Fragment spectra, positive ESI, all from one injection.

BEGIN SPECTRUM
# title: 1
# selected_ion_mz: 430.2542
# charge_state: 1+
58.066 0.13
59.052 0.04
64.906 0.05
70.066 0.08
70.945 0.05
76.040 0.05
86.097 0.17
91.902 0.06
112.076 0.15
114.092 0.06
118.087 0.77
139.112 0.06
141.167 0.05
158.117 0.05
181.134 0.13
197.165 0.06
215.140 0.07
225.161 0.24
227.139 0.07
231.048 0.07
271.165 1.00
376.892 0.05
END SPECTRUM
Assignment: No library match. Tentative formulas, best first: C20H36N3O7+, score 0.35. Fragments with one fitting formula: 139.112 C9H15O+, 118.087 C5H12NO2+, 112.076 C6H10NO+. RT = 4.1 min

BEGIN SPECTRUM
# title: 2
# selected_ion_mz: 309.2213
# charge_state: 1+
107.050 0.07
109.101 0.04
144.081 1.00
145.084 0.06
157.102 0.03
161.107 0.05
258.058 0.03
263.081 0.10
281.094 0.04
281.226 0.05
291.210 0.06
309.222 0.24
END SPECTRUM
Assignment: Ion formula probably C22H29O+. A better scan would help confirm this. Some main peaks are unassigned, so the spectrum may be mixed. RT = 4.2 min

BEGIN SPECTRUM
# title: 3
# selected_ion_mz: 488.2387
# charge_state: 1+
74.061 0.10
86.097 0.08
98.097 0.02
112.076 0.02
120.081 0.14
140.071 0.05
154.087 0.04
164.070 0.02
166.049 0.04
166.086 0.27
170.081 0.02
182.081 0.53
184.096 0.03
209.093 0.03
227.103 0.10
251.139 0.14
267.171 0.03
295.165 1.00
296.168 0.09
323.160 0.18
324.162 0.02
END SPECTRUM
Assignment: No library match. Tentative formulas, best first: C25H34N3O7+, score 0.40. Fragments with one fitting formula: 120.081 C8H10N+, 86.097 C5H12N+, 74.061 C3H8NO+. RT = 4.2 min

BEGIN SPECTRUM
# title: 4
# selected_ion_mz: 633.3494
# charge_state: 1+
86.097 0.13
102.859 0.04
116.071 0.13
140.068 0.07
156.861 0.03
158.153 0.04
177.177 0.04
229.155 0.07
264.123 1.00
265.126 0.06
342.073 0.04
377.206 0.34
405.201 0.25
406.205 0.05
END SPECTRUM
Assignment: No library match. No confident formula. Fragments with one fitting formula: 116.071 C5H10NO2+, 86.097 C5H12N+. RT = 4.2 min

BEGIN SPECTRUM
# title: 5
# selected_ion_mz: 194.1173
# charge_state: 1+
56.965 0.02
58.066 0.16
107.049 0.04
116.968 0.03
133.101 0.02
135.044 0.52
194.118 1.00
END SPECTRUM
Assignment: [M]+ of C11H16NO2; best candidate, uncertain: (4-carboxyphenyl)methyl-trimethylazanium, C[N+](C)(C)Cc1ccc(C(=O)O)cc1. Estimated probability 0.58. RT = 4.2 min.
Peak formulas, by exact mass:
58.066 = C3H8N+
107.049 = C7H7O+ (loss of C4H9NO)
135.044 = C8H7O2+ (loss of C3H9N)
194.118 = C11H16NO2+ (precursor)
Chance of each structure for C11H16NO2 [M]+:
(4-carboxyphenyl)methyl-trimethylazanium, C[N+](C)(C)Cc1ccc(C(=O)O)cc1: 58%
(3-carboxyphenyl)methyl-trimethylazanium, C[N+](C)(C)Cc1cccc(C(=O)O)c1: 6%
not listed: 36%

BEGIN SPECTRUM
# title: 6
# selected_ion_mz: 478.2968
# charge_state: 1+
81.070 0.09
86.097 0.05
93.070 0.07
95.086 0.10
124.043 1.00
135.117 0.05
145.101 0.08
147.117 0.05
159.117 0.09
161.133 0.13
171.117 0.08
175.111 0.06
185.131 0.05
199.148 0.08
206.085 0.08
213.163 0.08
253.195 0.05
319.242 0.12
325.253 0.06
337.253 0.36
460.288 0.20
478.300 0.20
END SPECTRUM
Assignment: Ion formula probably C27H44NO4S+. A better scan would help confirm this. Estimated probability 0.82. RT = 4.2 min.
Peak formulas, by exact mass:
81.070 = C6H9+
86.097 = C5H12N+
93.070 = C7H9+
95.086 = C7H11+
124.043 = C3H10NO2S+
135.117 = C10H15+
145.101 = C11H13+
147.117 = C11H15+
159.117 = C12H15+
161.133 = C12H17+
171.117 = C13H15+
175.111 = C12H15O+
199.148 = C15H19+
206.085 = C8H16NO3S+
213.163 = C16H21+
253.195 = C19H25+
319.242 = C24H31+
325.253 = C23H33O+
337.253 = C24H33O+
460.288 = C27H42NO3S+ (loss of H2O)
478.300 = C27H44NO4S+ (precursor)

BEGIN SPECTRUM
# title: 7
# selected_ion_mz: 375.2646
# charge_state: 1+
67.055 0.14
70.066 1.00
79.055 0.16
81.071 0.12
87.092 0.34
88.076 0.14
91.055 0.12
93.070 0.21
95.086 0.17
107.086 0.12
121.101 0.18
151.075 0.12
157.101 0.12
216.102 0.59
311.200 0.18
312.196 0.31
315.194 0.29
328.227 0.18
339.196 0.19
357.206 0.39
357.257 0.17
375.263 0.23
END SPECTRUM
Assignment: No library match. No confident formula. Fragments with one fitting formula: 157.101 C12H13+, 121.101 C9H13+, 107.086 C8H11+, 95.086 C7H11+, 93.070 C7H9+, 91.055 C7H7+, 88.076 C4H10NO+, 87.092 C4H11N2+, 81.071 C6H9+, 79.055 C6H7+, 70.066 C4H8N+, 67.055 C5H7+. RT = 4.2 min

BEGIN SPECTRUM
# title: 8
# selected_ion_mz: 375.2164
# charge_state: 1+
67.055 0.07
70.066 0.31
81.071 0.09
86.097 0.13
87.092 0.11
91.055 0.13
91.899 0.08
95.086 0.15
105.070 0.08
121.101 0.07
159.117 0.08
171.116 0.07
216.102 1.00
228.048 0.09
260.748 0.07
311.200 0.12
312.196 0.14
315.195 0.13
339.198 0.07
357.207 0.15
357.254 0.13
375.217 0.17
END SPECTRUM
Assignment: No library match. No confident formula. Neutral losses: H2O to 357.207. Fragments with one fitting formula: 159.117 C12H15+, 121.101 C9H13+, 105.070 C8H9+, 95.086 C7H11+, 91.055 C7H7+, 87.092 C4H11N2+, 86.097 C5H12N+, 81.071 C6H9+, 70.066 C4H8N+, 67.055 C5H7+. RT = 4.2 min

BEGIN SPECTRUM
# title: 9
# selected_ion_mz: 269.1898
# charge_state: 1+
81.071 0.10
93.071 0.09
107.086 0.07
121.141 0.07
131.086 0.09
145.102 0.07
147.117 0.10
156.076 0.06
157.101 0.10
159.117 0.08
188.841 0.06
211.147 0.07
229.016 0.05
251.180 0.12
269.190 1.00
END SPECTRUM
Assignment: Likely 4-Androstene-3,17-dione, CC12CCC3C(CCC4=CC(=O)CCC43C)C1CCC2=O (C19H26O2, [M+H-H2O]+). Likely class: Steroids and steroid derivatives. Estimated probability 0.78. RT = 4.3 min.
Peak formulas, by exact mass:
81.071 = C6H9+
93.071 = C7H9+
107.086 = C8H11+
131.086 = C10H11+
145.102 = C11H13+
147.117 = C11H15+
157.101 = C12H13+
159.117 = C12H15+
251.180 = C19H23+ (loss of H2O)
269.190 = C19H25O+ (precursor)
Chance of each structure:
4-Androstene-3,17-dione, CC12CCC3C(CCC4=CC(=O)CCC43C)C1CCC2=O as [M+H-H2O]+: 78%
CC12CCC3C(C=CC4=CC=CCC43C)C1CCC2=O as [M+H]+: 6%
not listed: 16%

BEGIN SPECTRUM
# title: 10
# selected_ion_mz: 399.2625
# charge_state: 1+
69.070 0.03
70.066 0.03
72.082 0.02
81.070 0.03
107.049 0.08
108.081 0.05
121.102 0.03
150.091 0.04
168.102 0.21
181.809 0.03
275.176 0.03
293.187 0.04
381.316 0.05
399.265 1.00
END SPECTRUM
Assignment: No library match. Tentative formulas, best first: C24H35N2O3+, score 0.15. Fragments with one fitting formula: 121.102 C9H13+, 108.081 C7H10N+, 107.049 C7H7O+, 81.070 C6H9+, 70.066 C4H8N+, 69.070 C5H9+. RT = 4.3 min

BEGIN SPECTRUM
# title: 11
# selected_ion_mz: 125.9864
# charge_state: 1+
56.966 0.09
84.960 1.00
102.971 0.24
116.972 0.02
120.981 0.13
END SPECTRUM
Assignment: Likely calcium adduct ion: CaC3H4NO2+. Estimated probability 0.65. RT = 4.3 min

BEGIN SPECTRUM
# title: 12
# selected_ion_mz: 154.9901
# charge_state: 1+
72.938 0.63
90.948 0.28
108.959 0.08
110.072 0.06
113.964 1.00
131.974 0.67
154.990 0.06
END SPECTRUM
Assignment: Likely inorganic or metal-containing ion. Estimated probability 0.80. RT = 4.3 min

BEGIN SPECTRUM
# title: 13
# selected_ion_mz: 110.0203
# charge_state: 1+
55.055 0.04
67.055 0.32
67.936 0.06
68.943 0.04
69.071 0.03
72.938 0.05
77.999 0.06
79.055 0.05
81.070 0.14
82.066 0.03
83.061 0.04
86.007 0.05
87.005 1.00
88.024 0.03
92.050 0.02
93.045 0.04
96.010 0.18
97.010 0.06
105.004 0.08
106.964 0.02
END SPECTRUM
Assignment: Likely magnesium adduct ion: MgC2H4N3O+. A better scan would help confirm this. Estimated probability 0.90. RT = 4.4 min

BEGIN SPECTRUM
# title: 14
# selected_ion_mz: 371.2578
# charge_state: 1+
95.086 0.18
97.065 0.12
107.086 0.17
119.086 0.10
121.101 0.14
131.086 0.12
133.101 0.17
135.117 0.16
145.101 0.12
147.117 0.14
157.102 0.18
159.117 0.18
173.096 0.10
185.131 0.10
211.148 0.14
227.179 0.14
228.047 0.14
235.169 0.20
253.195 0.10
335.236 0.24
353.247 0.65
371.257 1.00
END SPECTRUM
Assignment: Tentatively 6beta-Hydroxy-3-oxochol-4-en-24-oic Acid, CC(CCC(=O)O)C1CCC2C3CC(O)C4=CC(=O)CCC4(C)C3CCC12C or a related isomer (C24H36O4, [M+H-H2O]+). Likely class: Steroids and steroid derivatives. Estimated probability 0.51. RT = 4.4 min.
Peak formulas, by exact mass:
95.086 = C7H11+
97.065 = C6H9O+
107.086 = C8H11+
119.086 = C9H11+
121.101 = C9H13+
131.086 = C10H11+
133.101 = C10H13+
135.117 = C10H15+
145.101 = C11H13+
147.117 = C11H15+
157.102 = C12H13+
159.117 = C12H15+
173.096 = C12H13O+
211.148 = C16H19+
227.179 = C17H23+
235.169 = C15H23O2+
253.195 = C19H25+
335.236 = C24H31O+ (loss of 2 H2O)
353.247 = C24H33O2+ (loss of H2O)
371.257 = C24H35O3+ (precursor)
Chance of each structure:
3-oxochola-4,6-dien-24-oate, CC(CCC(=O)O)C1CCC2C3C=CC4=CC(=O)CCC4(C)C3CCC12C as [M+H]+: 30%
6beta-Hydroxy-3-oxochol-4-en-24-oic Acid, CC(CCC(=O)O)C1CCC2C3CC(O)C4=CC(=O)CCC4(C)C3CCC12C as [M+H-H2O]+: 13%
7alpha-hydroxy-3-oxochol-4-en-24-oate, CC(CCC(=O)O)C1CCC2C3C(O)CC4=CC(=O)CCC4(C)C3CCC12C as [M+H-H2O]+: 7%
CC(CCC(=O)O)C1CCC2C3C(=O)C(O)C4CC(O)CCC4(C)C3CCC12C as [M+H-2H2O]+: 4%
not listed: 46%

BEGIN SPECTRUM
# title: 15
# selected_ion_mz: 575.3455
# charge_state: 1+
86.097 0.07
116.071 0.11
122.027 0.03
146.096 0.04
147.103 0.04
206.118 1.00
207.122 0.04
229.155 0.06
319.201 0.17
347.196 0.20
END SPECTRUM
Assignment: Ion C30H47N4O7+, likely [M+H]+ of C30H46N4O7; structure open. Estimated probability 0.81. RT = 4.5 min.
Peak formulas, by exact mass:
86.097 = C5H12N+
116.071 = C5H10NO2+
146.096 = C10H12N+
206.118 = C12H16NO2+
229.155 = C11H21N2O3+
319.201 = C18H27N2O3+
347.196 = C19H27N2O4+

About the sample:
Sample origin: Rattus norvegicus
Acquired on: Q Exactive
Study design: Male Sprague Dawley rats were fed a control diet or a prebiotic diet (galactooligosaccharides and polydextrose) and fecal and plasma metabolomes were profiled by untargeted LC-MS/MS. Some animals were also subjected to sleep deprivation or social defeat stress. Samples were taken over several time points, alongside environmental samples, blanks and standards.
Run details: method: C18 reverse phase, positive mode, Q Exactive; strain: Sprague Dawley; latitude and longitude as deposited: 42.06 N, 87.67 W; material: feces; time: time point 1; extract: methanol-water methanol-water (1:1); treatment: control diet
Project: ONR Primary - Stool and Plasma
Accession: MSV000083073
